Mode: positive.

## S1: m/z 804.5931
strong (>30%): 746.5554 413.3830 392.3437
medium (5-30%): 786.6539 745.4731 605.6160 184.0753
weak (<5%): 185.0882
Ion formula probably C47H83NO7P+. RT 1352 s.

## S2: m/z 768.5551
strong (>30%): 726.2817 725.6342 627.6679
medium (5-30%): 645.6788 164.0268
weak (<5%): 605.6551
Ion formula C41H80NNaO8P+; adduct and structure open. This scan alone may not settle the call. Much of the strong signal is not assigned to this ion. RT 1348 s.

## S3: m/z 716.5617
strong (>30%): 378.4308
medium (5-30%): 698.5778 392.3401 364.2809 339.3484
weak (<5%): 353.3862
Ion formula C40H79NO7P+; adduct and structure open. This scan alone may not settle the call. Much of the strong signal is not assigned to this ion. RT 1356 s.

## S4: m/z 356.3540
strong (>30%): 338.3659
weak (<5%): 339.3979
Ion formula C22H46NO2+; adduct and structure open. Much of the strong signal is not assigned to this ion. RT 1359 s.

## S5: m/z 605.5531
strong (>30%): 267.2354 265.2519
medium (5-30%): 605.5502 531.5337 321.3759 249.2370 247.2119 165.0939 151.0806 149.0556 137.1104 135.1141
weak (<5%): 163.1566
Ion formula probably C39H73O4+. RT 1358 s.

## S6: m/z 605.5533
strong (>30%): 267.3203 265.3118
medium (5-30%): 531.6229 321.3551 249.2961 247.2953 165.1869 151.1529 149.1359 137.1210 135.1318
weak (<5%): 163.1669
Ion formula probably C39H73O4+. Much of the strong signal is not assigned to this ion. RT 1350 s.

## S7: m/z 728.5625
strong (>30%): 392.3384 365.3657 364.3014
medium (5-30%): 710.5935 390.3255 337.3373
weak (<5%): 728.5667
Ion formula probably C41H79NO7P+. This scan alone may not settle the call. RT 1350 s.

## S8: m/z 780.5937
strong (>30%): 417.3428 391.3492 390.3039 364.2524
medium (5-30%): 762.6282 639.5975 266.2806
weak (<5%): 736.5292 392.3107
Ion formula probably C45H83NO7P+. RT 1361 s.

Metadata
Species: Homo sapiens
Instrument: LTQ Orbitrap Velos
Preparation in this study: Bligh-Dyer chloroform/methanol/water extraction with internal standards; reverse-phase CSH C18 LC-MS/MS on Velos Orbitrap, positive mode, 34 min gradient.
This injection: time: 48 h; strain: HEK293T; treatment: viral protein NSP6 plasmid; material: cells
Project: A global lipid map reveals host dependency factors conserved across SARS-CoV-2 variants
